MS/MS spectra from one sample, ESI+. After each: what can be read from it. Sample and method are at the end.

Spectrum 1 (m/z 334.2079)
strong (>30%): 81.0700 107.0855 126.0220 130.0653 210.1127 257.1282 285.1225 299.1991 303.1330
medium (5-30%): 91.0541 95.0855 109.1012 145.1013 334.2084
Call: Tentative composition C20H29O4+. What was isolated is the M+1 isotope of that ion. Observed at 189 s.

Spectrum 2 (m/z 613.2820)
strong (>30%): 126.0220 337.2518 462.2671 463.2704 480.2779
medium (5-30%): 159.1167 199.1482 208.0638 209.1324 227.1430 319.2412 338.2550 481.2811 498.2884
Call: [M+NH4]+ of C26H45NO10S2; a weak lead is 3-Sulfocholyltaurine, CC(CCC(=O)NCCS(=O)(=O)O)C1CCC2C3C(O)CC4CC(OS(=O)(=O)O)CCC4(C)C3CC(O)C12C or something close to it. Class: Steroids and steroid derivatives. (p = 0.52). Observed at 195 s.
Annotated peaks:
126.0220 C2H8NO3S+
159.1167 C12H15+
199.1482 C15H19+
208.0638 C7H14NO4S+
227.1430 C16H19O+
462.2671 C22H40NO9+
498.2884 C23H48NO6S2+
Candidates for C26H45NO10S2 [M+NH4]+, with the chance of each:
3-Sulfocholyltaurine, CC(CCC(=O)NCCS(=O)(=O)O)C1CCC2C3C(O)CC4CC(OS(=O)(=O)O)CCC4(C)C3CC(O)C12C 28%
CC(CCC(=O)NCCS(=O)(=O)O)C1CCC2C3C(OS(=O)(=O)O)CC4CC(O)CCC4(C)C3CC(O)C12C 14%
CC(CCC(=O)NCCS(=O)(=O)O)C1CCC2C3C(O)CC4CC(O)CCC4(C)C3CC(OS(=O)(=O)O)C12C (in silico) 3%
not listed 55%

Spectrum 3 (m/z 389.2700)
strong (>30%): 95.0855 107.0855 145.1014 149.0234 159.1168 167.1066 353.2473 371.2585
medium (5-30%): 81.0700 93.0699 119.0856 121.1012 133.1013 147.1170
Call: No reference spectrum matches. No confident formula. Precursor loses H2O to 371.2585. By mass alone: 159.1168 C12H15+, 147.1170 C11H15+, 145.1014 C11H13+, 119.0856 C9H11+, 107.0855 C8H11+, 95.0855 C7H11+, 93.0699 C7H9+, 81.0700 C6H9+. Observed at 199 s.

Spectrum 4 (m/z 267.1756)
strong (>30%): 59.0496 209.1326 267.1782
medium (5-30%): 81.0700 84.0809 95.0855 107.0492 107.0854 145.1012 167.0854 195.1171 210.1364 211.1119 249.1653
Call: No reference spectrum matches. No confident formula. Precursor loses H2O to 249.1653, C4H8 to 211.1119. By mass alone: 145.1012 C11H13+, 107.0854 C8H11+, 95.0855 C7H11+, 81.0700 C6H9+, 59.0496 C3H7O+. Observed at 183 s.

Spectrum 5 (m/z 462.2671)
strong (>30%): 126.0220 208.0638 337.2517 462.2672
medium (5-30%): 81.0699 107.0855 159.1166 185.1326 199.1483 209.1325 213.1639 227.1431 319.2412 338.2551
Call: Tentative composition C26H40NO4S+. (p = 0.64). Observed at 200 s.
Annotated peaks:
81.0699 C6H9+
107.0855 C8H11+
126.0220 C2H8NO3S+
159.1166 C12H15+
185.1326 C14H17+
199.1483 C15H19+
208.0638 C7H14NO4S+
209.1325 C16H17+
213.1639 C16H21+
227.1431 C16H19O+
319.2412 C24H31+
337.2517 C24H33O+
462.2672 C26H40NO4S+ (precursor)

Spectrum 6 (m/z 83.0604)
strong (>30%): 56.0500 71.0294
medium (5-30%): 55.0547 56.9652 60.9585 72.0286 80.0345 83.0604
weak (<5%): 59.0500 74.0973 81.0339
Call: Composition C4H7N2+; not identified further. This scan alone may not settle the call. Observed at 197 s.

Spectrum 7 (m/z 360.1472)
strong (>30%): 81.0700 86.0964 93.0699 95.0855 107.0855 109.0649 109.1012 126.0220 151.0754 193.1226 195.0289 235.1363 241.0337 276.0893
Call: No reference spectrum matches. Formula candidates: C16H26NO6S+ (score 0.24, explains 86%). By mass alone: 109.1012 C8H13+, 107.0855 C8H11+, 95.0855 C7H11+, 93.0699 C7H9+, 86.0964 C5H12N+, 81.0700 C6H9+. Often a marker: 86.0964 (leucine or isoleucine immonium); isomers are possible. Observed at 188 s.

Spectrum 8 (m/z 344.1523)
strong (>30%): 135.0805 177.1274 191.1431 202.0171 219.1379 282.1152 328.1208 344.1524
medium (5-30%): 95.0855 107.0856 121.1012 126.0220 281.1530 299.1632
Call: Ion C16H26NO5S+, likely [M+H]+ of C16H25NO5S; structure open. (p = 0.81). Observed at 187 s.
Annotated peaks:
95.0855 C7H11+
107.0856 C8H11+
126.0220 C2H8NO3S+
135.0805 C9H11O+
177.1274 C12H17O+
191.1431 C13H19O+
202.0171 C7H8NO4S+
219.1379 C14H19O2+
282.1152 C14H20NO3S+
328.1208 C15H22NO5S+
344.1524 C16H26NO5S+ (precursor)

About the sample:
Species: Mus musculus
MS platform: Q-Exactive
Study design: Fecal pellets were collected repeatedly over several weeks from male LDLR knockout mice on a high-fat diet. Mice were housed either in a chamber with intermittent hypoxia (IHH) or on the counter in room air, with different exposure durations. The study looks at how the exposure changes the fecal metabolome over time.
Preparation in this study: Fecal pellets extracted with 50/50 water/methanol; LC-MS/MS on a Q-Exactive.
Cage: 9
Time: collection 5
Medium: high-fat diet
Dose: 4 weeks
Latitude and longitude as deposited: 32.84 N, 117.26 W
Genotype: LDLR knockout
Setting: In chamber
Material: feces
Treatment: intermittent hypoxia (IHH)
Extract: 50/50 water/methanol
Data set: Mouse Fecal Metabolites
